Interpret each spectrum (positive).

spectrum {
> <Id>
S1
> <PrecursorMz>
455.2249
97.1013;17 = C7H13+
107.0850;11 = C8H11+
125.0960;51 = C8H13O+
135.0798;10 = C9H11O+
153.0901;12 = C9H13O2+
171.1007;53 = C9H15O3+
189.1119;31 = C9H17O4+
211.0929;200 = C9H16NaO4+
212.0970;21
245.1375;72 = C12H21O5+
246.1399;12
267.1196;222 = C12H20NaO5+ (loss of C9H16O4)
268.1230;38
452.2690;64
453.2451;47
453.2807;91
455.2247;999 = C21H36NaO9+ (precursor)
}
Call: Tentative composition C21H36NaO9+. Retention 322 s.

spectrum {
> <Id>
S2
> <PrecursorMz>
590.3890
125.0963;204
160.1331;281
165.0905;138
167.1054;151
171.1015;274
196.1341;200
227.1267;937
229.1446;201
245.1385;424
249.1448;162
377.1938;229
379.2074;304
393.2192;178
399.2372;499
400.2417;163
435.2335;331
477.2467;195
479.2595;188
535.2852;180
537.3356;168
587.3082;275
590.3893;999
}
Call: Low-mass fragments fit 171.1015 C9H15O3+, 160.1331 C8H18NO2+, 125.0963 C8H13O+. Retention 327 s.

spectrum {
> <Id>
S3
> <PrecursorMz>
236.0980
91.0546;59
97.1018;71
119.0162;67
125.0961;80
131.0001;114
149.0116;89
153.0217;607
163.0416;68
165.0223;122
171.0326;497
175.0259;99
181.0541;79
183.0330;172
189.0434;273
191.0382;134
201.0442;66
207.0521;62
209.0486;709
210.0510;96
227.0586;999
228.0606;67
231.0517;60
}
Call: Reads as calcium adduct ion (CaC8H22NO2S+). Retention 328 s.

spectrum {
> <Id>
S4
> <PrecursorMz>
397.2210
95.0849;167 = C7H11+
97.1023;483
107.0856;323 = C8H11+
109.1024;230
121.1006;216 = C9H13+
123.0802;188 = C8H11O+
125.0962;735 = C8H13O+
127.1108;204 = C8H15O+
133.1002;202 = C10H13+
135.0800;260 = C9H11O+
147.1146;176
149.0963;215 = C10H13O+
151.1111;176 = C10H15O+
153.0900;469 = C9H13O2+
155.1062;215 = C9H15O2+
171.1003;502 = C9H15O3+
189.1123;305 = C9H17O4+
227.1270;999 = C12H19O4+ (loss of C9H14O3)
245.1358;219
395.2054;287
395.2364;580
397.2194;387 = C21H33O7+ (precursor)
}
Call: Tentative composition C21H33O7+. Retention 328 s.

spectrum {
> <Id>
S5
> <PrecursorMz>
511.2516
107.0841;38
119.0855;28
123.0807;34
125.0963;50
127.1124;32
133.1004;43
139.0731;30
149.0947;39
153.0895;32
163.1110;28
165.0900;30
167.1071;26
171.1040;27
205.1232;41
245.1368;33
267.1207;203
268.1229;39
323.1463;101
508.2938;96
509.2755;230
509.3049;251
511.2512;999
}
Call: Tentative composition C24H40NaO10+. Retention 329 s.

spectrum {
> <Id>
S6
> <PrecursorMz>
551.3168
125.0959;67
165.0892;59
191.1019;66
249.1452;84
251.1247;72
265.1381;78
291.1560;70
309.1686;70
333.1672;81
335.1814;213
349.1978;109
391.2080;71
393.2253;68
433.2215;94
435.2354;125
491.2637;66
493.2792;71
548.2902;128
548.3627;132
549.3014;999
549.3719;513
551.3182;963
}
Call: Tentative composition C28H48NaO9+. Retention 329 s.

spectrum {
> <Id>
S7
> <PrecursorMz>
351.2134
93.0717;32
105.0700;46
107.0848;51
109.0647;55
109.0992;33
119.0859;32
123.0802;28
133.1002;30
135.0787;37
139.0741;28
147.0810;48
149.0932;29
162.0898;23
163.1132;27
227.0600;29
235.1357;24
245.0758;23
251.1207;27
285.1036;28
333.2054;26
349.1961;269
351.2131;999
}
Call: Tentative composition C18H32NaO5+. Retention 330 s.

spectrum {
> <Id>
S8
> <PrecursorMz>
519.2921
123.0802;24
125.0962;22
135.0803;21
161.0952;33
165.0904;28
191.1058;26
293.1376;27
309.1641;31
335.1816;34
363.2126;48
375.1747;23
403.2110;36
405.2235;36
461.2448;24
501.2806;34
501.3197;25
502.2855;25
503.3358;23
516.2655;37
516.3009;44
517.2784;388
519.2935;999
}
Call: Tentative composition C27H44NaO8+. Retention 333 s.

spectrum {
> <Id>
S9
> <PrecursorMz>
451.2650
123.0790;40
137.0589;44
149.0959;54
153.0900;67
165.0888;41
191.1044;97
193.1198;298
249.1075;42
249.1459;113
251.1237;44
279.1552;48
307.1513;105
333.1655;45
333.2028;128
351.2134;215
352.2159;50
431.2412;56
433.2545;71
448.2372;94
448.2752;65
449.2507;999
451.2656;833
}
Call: Tentative composition C23H40NaO7+. This scan alone may not settle the call. Retention 334 s.

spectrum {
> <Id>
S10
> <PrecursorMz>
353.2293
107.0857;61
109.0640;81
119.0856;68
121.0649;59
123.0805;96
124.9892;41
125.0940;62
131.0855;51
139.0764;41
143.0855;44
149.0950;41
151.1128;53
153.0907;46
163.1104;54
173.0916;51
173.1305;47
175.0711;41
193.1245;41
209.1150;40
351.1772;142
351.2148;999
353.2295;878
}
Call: Tentative composition C18H34NaO5+. This scan alone may not settle the call. Retention 337 s.

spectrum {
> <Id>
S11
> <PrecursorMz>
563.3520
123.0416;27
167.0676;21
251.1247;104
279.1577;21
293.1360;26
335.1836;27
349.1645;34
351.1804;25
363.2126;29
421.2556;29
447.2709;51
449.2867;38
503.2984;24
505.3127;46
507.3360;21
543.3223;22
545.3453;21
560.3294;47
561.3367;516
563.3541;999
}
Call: Tentative composition C30H52NaO8+. This scan alone may not settle the call. Retention 339 s.

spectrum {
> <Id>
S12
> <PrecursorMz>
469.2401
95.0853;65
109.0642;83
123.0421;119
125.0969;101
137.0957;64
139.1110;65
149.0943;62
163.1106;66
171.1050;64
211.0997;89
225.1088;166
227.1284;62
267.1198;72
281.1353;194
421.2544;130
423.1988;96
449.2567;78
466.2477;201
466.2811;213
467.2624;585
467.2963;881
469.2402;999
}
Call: Tentative composition C22H38NaO9+. Retention 339 s.

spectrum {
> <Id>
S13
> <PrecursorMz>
429.2469
93.0714;482
99.0442;435 = C5H7O2+
107.0849;559 = C8H11+
109.0641;500 = C7H9O+
109.1008;555 = C8H13+
121.1019;668
123.0792;422 = C8H11O+
125.0959;853 = C8H13O+
135.0779;420
145.1002;710 = C11H13+
147.1165;725 = C11H15+
149.0943;427
151.1110;712 = C10H15O+
153.0907;608 = C9H13O2+
165.1277;511 = C11H17O+
173.0964;451 = C12H13O+
207.1376;458 = C13H19O2+
227.1283;650
271.1571;537
415.2403;462
427.2299;858
427.2665;999
}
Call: Tentative composition C22H37O8+. Retention 340 s.

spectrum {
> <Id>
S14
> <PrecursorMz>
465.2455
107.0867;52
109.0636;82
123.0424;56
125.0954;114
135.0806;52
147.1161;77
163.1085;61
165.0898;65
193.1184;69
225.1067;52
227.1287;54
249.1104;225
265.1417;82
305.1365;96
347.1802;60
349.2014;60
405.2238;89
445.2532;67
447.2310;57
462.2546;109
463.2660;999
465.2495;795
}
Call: Low-mass fragments fit 147.1161 C11H15+, 135.0806 C9H11O+. Retention 341 s.

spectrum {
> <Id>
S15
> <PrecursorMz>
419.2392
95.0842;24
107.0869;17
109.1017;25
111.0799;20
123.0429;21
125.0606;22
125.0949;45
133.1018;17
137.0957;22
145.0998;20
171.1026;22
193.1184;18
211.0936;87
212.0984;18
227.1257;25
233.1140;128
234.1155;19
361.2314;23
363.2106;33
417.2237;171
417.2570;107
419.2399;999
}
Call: Tentative composition C22H36NaO6+. Possibly formed in the source. Retention 343 s.

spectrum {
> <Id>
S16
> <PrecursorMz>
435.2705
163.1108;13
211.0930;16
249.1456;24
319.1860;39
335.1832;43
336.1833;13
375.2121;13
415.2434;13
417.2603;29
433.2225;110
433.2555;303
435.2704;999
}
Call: Tentative composition C23H40NaO6+. This scan alone may not settle the call. Retention 344 s.

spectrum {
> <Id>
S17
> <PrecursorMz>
593.3283
125.0964;148 = C8H13O+
151.0743;78 = C9H11O2+
153.0896;83 = C9H13O2+
171.1015;122 = C9H15O3+
189.1115;107 = C9H17O4+
193.1198;105 = C10H18NaO2+
227.1266;171 = C12H19O4+
245.1367;156 = C12H21O5+
335.1829;138
377.1938;136
379.2085;387 = C19H32NaO6+
380.2144;83
387.2368;76 = C20H35O7+
433.2167;81 = C22H34NaO7+ (loss of C8H16O3)
435.2336;125 = C22H36NaO7+ (loss of C8H14O3)
437.2470;122
477.2448;121 = C24H38NaO8+ (loss of C6H12O2)
479.2611;118
535.2920;96
590.3254;124
591.3159;856
593.3310;999 = C30H50NaO10+ (precursor)
}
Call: Tentative composition C30H50NaO10+. This scan alone may not settle the call. Retention 344 s.

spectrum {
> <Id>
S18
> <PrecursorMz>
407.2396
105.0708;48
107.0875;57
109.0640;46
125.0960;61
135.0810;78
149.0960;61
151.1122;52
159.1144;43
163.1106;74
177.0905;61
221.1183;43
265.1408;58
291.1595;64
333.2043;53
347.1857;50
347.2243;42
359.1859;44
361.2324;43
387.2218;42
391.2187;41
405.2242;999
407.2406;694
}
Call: Tentative composition C21H36NaO6+. Retention 344 s.

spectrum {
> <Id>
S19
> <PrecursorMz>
575.3169
125.0953;66 = C8H13O+
181.1213;47 = C11H17O2+
227.1260;68
267.1573;54 = C15H23O4+
335.1826;92 = C17H28NaO5+
361.1997;65 = C21H29O5+
363.2135;116 = C19H32NaO5+
377.1964;48 = C21H29O6+ (loss of C9H19NaO3)
391.2085;46 = C20H32NaO6+ (loss of C10H16O3)
419.2386;63 = C22H36NaO6+ (loss of C8H12O3)
435.2346;68
437.2542;81
459.2356;50 = C24H36NaO7+ (loss of C6H12O2)
461.2493;153 = C24H38NaO7+ (loss of C6H10O2)
463.2650;167 = C24H40NaO7+ (loss of C6H8O2)
517.2779;63
519.2938;109 = C29H43O8+ (loss of CH5NaO)
521.3083;111
557.3184;46
559.3209;59
573.3035;459
575.3185;999 = C30H48NaO9+ (precursor)
}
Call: Tentative composition C30H48NaO9+. This scan alone may not settle the call. Retention 345 s.

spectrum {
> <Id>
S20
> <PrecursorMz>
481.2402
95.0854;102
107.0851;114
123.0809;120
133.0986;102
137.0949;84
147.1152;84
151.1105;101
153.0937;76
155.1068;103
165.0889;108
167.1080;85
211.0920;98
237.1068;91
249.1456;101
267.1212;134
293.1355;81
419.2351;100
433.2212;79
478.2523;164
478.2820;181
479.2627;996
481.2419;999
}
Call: Low-mass fragments fit 155.1068 C9H15O2+, 107.0851 C8H11+, 95.0854 C7H11+. Retention 347 s.

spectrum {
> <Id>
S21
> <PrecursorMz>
493.2411
107.0860;62 = C8H11+
125.0953;76 = C8H13O+
135.1160;35 = C10H15+
153.0913;42 = C9H13O2+
161.0953;36 = C11H13O+
163.1108;74 = C11H15O+
165.0896;37 = C10H13O2+
167.0683;47 = C7H12NaO3+
209.1164;44 = C12H17O3+
211.0942;41 = C9H16NaO4+
249.1083;565 = C12H18NaO4+
249.1448;49 = C13H22NaO3+
250.1120;67
267.1193;57 = C12H20NaO5+
305.1362;230
306.1382;44
433.2533;39
475.2617;37
490.2803;67
491.2617;363
491.2906;331
493.2408;999 = C24H38NaO9+ (precursor)
}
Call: Ion C24H38NaO9+, likely [M+Na]+ of C24H38O9; structure open. This scan alone may not settle the call. Retention 349 s.

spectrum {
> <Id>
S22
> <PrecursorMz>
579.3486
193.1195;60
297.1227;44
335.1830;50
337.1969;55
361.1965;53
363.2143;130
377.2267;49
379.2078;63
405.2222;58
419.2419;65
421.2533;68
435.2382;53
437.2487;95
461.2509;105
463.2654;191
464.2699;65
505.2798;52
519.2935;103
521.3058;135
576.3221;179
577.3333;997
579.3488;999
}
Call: No annotation. Retention 349 s.

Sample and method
Organism: Homo sapiens
Acquired on: maXis
Study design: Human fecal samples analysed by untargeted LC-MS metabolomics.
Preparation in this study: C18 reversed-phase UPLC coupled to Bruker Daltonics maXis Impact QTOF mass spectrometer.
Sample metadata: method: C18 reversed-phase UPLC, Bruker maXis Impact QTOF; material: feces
Data set: ONR - Human- QTOF
Keywords: human, fecal
MassIVE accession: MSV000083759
